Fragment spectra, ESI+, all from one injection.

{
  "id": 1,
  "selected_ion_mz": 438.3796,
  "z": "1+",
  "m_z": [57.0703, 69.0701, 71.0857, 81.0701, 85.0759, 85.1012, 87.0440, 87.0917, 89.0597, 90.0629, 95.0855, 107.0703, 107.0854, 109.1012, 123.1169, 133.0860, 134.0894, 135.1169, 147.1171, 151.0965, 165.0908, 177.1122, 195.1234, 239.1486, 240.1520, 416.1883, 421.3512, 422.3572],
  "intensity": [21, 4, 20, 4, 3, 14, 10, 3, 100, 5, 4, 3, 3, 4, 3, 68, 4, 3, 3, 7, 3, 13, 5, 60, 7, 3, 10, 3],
  "ion": ["C4H9+", "C5H9+", "C5H11+", "", "", "C6H13+", "C4H7O2+", "", "", "", "C7H11+", "", "", "C8H13+", "", "", "", "", "", "C6H15O4+", "", "", "C8H19O5+", "C10H23O6+", "", "", "C23H49O6+ loss of NH3", ""]
}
Likely formula C23H48O6 ([M+NH4]+, ion C23H52NO6+). Likely class: Organooxygen compounds. Confidence 0.87. Retention time: 5.6 min.
Structure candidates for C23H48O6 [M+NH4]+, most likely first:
  0.13 2-[2-[2-[2-(2-tridecoxyethoxy)ethoxy]ethoxy]ethoxy]ethanol, CCCCCCCCCCCCCOCCOCCOCCOCCOCCO
  0.08 CCCCCCCCCCCC(C)OCCOCCOCCOCCOCCO (in silico)
  0.03 CCCCCCCC(CCCCC)OCCOCCOCCOCCOCCO
  0.76 something else

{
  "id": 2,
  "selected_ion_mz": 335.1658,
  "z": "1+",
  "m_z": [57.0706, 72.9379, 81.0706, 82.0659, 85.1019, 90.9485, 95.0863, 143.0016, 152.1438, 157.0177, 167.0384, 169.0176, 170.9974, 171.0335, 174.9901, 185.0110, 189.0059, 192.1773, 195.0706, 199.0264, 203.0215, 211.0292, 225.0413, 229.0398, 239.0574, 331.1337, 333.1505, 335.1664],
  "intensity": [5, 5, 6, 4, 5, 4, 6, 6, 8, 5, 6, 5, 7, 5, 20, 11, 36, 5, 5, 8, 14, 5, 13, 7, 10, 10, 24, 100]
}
Fragments with one fitting formula: 152.1438 C10H18N+, 95.0863 C7H11+, 85.1019 C6H13+, 82.0659 C5H8N+, 81.0706 C6H9+, 57.0706 C4H9+. Formula: undetermined. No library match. Retention time: 5.7 min.

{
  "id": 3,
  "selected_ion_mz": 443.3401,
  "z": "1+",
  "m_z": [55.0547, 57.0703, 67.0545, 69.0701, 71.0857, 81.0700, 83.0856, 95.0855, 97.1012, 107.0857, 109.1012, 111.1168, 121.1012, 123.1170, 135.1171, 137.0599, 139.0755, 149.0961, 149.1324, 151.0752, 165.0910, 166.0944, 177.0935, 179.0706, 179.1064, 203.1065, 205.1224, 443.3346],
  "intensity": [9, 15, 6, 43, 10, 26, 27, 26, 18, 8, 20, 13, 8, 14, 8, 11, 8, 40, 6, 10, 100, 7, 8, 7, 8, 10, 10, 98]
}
Fragments with one fitting formula: 149.1324 C11H17+, 135.1171 C10H15+, 123.1170 C9H15+, 121.1012 C9H13+, 111.1168 C8H15+, 109.1012 C8H13+, 107.0857 C8H11+, 97.1012 C7H13+, 95.0855 C7H11+, 83.0856 C6H11+, 81.0700 C6H9+, 71.0857 C5H11+, 69.0701 C5H9+, 67.0545 C5H7+, 57.0703 C4H9+, 55.0547 C4H7+. Ranked ion formulas (unconfirmed): C25H47O6+, score 0.15. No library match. Retention time: 5.6 min.

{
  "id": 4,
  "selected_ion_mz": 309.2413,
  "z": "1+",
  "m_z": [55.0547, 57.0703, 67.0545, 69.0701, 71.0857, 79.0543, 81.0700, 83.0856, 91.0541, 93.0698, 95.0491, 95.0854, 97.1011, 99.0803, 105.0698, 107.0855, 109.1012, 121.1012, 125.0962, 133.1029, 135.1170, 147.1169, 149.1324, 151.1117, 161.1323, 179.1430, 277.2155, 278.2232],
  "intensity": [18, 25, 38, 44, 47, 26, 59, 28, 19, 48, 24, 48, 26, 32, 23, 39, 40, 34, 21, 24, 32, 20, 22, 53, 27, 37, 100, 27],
  "ion": ["C4H7+", "C4H9+", "C5H7+", "C5H9+", "C5H11+", "C6H7+", "C6H9+", "C6H11+", "C7H7+", "C7H9+", "C6H7O+", "C7H11+", "C7H13+", "C6H11O+", "C8H9+", "C8H11+", "C8H13+", "C9H13+", "C8H13O+", "", "C10H15+", "C11H15+", "C11H17+", "C10H15O+", "C12H17+", "C12H19O+", "C18H29O2+ loss of CH4O", ""]
}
Likely the lipid FA 18:3;O methyl ester (C19H32O3, [M+H]+). Confidence 0.74. Retention time: 5.6 min.

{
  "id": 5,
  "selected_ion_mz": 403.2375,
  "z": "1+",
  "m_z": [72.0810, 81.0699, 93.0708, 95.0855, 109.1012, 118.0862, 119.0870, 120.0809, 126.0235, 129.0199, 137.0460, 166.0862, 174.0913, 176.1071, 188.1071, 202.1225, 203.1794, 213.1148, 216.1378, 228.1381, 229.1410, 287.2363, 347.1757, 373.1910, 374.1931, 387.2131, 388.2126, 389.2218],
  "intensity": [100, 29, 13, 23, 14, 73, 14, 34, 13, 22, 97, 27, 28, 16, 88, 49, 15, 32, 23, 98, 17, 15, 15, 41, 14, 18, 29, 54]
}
Losses from the precursor: C4H8 to 347.1757. Ranked ion formulas (unconfirmed): C26H31N2O2+, score 0.51. Top candidate: [M+H]+ of C26H30N2O2. Assuming C26H31N2O2+: assigned ions: 389.2218 C25H29N2O2+, 373.1910 C24H25N2O2+, 347.1757 C22H23N2O2+, 228.1381 C15H18NO+, 216.1378 C14H18NO+, 203.1794 C15H23+, 202.1225 C13H16NO+, 188.1071 C12H14NO+, 176.1071 C11H14NO+, 174.0913 C11H12NO+, 166.0862 C9H12NO2+, 120.0809 C8H10N+, 118.0862 C5H12NO2+, 109.1012 C8H13+, 95.0855 C7H11+, 93.0708 C7H9+, 81.0699 C6H9+, 72.0810 C4H10N+. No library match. Retention time: 5.6 min.

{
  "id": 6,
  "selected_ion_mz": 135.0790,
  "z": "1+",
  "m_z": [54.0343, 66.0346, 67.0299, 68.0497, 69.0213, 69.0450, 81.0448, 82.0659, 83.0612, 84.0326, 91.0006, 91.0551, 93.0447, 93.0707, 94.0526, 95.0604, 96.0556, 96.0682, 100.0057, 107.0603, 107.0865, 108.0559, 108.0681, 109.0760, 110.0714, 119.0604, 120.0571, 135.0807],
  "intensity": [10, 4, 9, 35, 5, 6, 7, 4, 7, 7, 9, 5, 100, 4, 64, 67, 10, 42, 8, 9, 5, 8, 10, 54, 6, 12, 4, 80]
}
Ion formula C9H11O+; adduct and structure open. A better scan would help confirm this. Some main peaks are unassigned, so the spectrum may be mixed. Retention time: 5.6 min.

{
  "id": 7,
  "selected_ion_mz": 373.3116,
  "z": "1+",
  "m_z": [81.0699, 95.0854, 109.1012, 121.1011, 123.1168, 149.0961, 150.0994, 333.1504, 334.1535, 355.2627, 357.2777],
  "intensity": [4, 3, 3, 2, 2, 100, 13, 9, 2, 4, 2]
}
Ranked ion formulas (unconfirmed): C25H41O2+, score 0.12. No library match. Retention time: 5.6 min.

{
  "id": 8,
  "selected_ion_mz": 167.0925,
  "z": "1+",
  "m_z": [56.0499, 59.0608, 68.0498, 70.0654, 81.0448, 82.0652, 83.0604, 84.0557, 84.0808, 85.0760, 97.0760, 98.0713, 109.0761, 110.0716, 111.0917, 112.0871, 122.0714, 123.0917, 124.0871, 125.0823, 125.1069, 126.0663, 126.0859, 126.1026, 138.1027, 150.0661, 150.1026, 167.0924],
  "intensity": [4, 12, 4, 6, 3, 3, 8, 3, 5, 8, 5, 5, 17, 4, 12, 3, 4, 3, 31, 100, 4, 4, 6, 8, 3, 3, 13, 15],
  "ion": ["C3H6N+", "C2H7N2+", "", "C4H8N+ loss of C3H3N3O", "", "", "C4H7N2+ loss of C3H4N2O", "", "C5H10N+ loss of C2HN3O", "C4H9N2+ loss of C3H2N2O", "C5H9N2+ loss of C2H2N2O", "C4H8N3+ loss of C3H3NO", "C6H9N2+ loss of CH2N2O", "C5H8N3+ loss of C2H3NO", "C6H11N2+ loss of CN2O", "", "C6H8N3+ loss of CH3NO", "", "C6H10N3+ loss of HNCO", "C5H9N4+ loss of C2H2O", "", "C5H8N3O+ loss of C2H3N", "", "", "", "", "", "precursor"]
}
Likely formula C7H10N4O ([M+H]+, ion C7H11N4O+). Likely class: Organonitrogen compounds. Confidence 0.89. Retention time: 5.7 min.
Structure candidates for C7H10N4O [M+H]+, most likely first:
  0.09 CC(=O)Nc1nc(C)nc(C)n1 (in silico)
  0.05 CC(=O)Nc1nnc(C)c(C)n1 (in silico)
  0.04 N-(4-amino-2-methylpyrimidin-5-yl)acetamide, CC(=O)Nc1cnc(C)nc1N
  0.82 something else

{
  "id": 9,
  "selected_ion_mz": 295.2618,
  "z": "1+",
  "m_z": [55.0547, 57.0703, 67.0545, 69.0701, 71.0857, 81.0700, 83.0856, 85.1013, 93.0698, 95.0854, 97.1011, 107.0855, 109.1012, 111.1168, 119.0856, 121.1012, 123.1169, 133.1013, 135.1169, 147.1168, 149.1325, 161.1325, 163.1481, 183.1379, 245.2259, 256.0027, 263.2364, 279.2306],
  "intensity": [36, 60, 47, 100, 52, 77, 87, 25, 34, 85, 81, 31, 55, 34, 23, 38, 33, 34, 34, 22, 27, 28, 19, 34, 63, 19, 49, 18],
  "ion": ["C4H7+", "C4H9+", "C5H7+", "C5H9+", "C5H11+", "C6H9+", "C6H11+", "C6H13+", "C7H9+", "C7H11+", "C7H13+", "C8H11+", "C8H13+", "C8H15+", "C9H11+", "C9H13+", "C9H15+", "C10H13+", "C10H15+", "C11H15+", "C11H17+", "C12H17+", "C12H19+", "C11H19O2+", "C18H29+ loss of CH6O2", "", "C18H31O+ loss of CH4O", "C18H31O2+ loss of CH4"]
}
A weak lead: FA 18:1;O methyl ester, C19H36O3, [M+H-H2O]+. Confidence 0.65. Retention time: 5.6 min.

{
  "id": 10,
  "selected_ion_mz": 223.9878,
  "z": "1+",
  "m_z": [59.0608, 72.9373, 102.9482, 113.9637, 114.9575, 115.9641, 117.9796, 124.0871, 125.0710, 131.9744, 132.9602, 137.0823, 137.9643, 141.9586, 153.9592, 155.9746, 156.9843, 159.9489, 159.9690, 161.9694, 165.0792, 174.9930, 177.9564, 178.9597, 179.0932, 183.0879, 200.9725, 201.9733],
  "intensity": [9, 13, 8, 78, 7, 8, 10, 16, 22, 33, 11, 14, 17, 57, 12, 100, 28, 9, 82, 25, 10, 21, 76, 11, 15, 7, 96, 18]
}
Reads as inorganic or metal-containing ion. Confidence 0.80. Retention time: 5.7 min.

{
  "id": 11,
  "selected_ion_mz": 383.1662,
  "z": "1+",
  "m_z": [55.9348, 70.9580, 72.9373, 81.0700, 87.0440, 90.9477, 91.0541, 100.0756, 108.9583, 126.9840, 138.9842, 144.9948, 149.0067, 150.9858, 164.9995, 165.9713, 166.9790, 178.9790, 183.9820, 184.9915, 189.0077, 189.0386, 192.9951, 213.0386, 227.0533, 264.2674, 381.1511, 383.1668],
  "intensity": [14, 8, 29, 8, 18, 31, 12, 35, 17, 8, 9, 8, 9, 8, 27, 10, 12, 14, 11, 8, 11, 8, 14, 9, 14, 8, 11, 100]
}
Likely iron adduct ion: FeC14H35N2O4S+. Confidence 0.77. Retention time: 5.7 min.

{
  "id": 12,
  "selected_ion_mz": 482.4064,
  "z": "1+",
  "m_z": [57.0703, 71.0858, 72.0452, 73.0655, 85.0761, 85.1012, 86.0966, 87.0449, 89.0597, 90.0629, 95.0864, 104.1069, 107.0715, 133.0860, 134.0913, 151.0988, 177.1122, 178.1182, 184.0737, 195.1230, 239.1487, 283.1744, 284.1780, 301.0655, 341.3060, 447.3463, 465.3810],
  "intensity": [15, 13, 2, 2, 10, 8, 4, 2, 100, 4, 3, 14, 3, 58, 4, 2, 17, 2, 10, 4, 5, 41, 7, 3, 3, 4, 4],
  "ion": ["C4H9+", "C5H11+", "", "", "", "C6H13+", "", "", "", "", "", "", "", "", "", "", "", "", "", "", "C10H23O6+", "C12H27O7+", "", "", "", "", ""]
}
Likely formula C25H52O7 ([M+NH4]+, ion C25H56NO7+). Confidence 0.82. Retention time: 5.6 min.
Structure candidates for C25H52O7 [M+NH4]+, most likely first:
  0.13 CCCCCCCCCCCCCOCCOCCOCCOCCOCCOCCO
  0.07 CCCCCCCCCCCC(C)OCCOCCOCCOCCOCCOCCO (in silico)
  0.80 something else

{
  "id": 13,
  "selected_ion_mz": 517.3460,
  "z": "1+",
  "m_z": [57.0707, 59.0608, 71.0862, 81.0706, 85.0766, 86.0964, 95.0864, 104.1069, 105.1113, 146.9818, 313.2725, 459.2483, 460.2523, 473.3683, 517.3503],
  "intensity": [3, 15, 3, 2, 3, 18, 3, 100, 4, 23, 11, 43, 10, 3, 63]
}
Fragments with one fitting formula: 104.1069 C5H14NO+, 86.0964 C5H12N+, 59.0608 C2H7N2+. Formula: undetermined. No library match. Retention time: 5.7 min.

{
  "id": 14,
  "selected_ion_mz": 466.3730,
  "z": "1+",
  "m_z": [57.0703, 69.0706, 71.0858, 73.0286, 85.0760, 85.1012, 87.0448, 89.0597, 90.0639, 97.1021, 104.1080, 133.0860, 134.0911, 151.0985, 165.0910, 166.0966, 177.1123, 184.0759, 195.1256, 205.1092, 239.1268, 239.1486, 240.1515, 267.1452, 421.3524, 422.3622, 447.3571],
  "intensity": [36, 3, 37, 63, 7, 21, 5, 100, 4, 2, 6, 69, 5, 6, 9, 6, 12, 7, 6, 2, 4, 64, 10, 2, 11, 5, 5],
  "ion": ["C4H9+", "", "C5H11+", "C3H5O2+", "", "C6H13+", "C4H7O2+", "", "", "", "", "", "", "", "C10H13O2+", "", "", "", "", "", "", "C10H23O6+", "", "", "C23H49O6+ loss of CH3NO", "", ""]
}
Likely formula C24H48O7 ([M+NH4]+, ion C24H52NO7+). Likely class: Carboxylic acids and derivatives. A better scan would help confirm this. Confidence 0.84. Retention time: 5.7 min.
Structure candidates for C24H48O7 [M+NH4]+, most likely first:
  0.06 CCCCCCCCCCCCCC(=O)OCCOCCOCCOCCOCCO
  0.05 CCCCCCCCCCCCCOCCOCCOCCOCCOCCOC=O (in silico)
  0.03 CCCCCCCCCCCCOCCOCCOCCOCCOCCOC(C)=O
  0.86 something else

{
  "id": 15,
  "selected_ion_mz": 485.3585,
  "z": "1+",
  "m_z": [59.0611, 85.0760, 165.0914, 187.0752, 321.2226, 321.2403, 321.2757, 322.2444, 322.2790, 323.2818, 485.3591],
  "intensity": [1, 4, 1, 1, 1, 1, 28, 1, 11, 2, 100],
  "ion": ["", "", "C10H13O2+", "", "", "", "C19H38NaO2+", "", "", "", "precursor"]
}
Tentatively Cc1c(C)c2c(c(C)c1O)CCC(C)(CCCC(C)CCCC(C)(O)CCCC(C)(C)O)O2 or a related isomer (C29H50O4, [M+Na]+). Likely class: Prenol lipids. Another ion of the same compound would help confirm this. Confidence 0.50. Retention time: 5.7 min.

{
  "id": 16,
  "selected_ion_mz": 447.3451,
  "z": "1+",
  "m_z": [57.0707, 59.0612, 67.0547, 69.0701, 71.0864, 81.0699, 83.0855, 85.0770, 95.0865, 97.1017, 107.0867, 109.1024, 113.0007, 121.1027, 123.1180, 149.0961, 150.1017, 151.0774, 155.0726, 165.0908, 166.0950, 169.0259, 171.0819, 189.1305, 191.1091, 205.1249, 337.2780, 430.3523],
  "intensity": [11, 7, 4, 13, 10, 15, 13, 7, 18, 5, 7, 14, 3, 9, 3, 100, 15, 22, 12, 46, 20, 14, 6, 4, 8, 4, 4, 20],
  "ion": ["C4H9+", "", "", "C5H9+", "C5H11+", "C6H9+", "C6H11+", "", "C7H11+", "C7H13+", "C8H11+", "C8H13+", "", "", "", "C10H13O+", "", "", "", "C10H13O2+", "", "", "C12H11O+", "", "", "", "", ""]
}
Ion formula probably C28H47O4+. A better scan would help confirm this. Confidence 0.72. Retention time: 5.7 min.

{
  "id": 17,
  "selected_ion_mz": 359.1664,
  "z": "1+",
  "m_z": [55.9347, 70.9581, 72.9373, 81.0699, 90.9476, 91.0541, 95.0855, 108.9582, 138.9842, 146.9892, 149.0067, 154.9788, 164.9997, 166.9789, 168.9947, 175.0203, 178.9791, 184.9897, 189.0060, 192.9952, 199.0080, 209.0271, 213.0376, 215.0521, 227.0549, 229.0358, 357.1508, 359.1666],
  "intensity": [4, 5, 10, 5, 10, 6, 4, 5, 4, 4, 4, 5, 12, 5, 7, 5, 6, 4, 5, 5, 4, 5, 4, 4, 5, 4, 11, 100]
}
Likely iron adduct ion: FeC17H34NOCl+. A better scan would help confirm this. Confidence 0.80. Retention time: 5.7 min.

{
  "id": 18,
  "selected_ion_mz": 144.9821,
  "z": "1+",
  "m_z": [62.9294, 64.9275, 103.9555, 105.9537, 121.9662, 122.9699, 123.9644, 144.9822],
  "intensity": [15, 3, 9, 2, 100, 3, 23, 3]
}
Reads as inorganic or metal-containing ion. Confidence 0.80. Retention time: 5.7 min.

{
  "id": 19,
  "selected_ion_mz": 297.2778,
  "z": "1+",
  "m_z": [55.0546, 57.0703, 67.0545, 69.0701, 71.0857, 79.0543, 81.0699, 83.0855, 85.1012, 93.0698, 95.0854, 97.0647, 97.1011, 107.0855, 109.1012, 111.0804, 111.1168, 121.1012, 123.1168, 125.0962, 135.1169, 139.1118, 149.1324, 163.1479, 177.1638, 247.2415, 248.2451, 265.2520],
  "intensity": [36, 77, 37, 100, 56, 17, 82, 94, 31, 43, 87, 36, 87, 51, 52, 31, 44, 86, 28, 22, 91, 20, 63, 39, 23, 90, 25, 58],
  "ion": ["C4H7+", "C4H9+", "C5H7+", "C5H9+", "C5H11+", "C6H7+", "C6H9+", "C6H11+", "C6H13+", "C7H9+", "C7H11+", "C6H9O+", "C7H13+", "C8H11+", "C8H13+", "C7H11O+", "C8H15+", "C9H13+", "C9H15+", "C8H13O+", "C10H15+", "C9H15O+", "C11H17+", "C12H19+", "", "C18H31+ loss of CH6O2", "", "C18H33O+ loss of CH4O"]
}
A weak lead: FA 18:1 methyl ester, C19H36O2, [M+H]+. Confidence 0.65. Retention time: 5.7 min.

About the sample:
Source: Mus musculus
Instrument: Q-Exactive
Preparation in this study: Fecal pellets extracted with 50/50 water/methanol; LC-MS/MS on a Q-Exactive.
Sample: latitude and longitude as deposited: 32.84 N, 117.26 W; material: feces; setting: In chamber; cage: 2; medium: high-fat diet; extract: 50/50 water/methanol; time: collection 12; dose: 8 weeks; treatment: intermittent hypoxia (IHH); genotype: LDLR knockout
Study: Mouse Fecal Metabolites
Tags: Mouse, Fecal, Feces
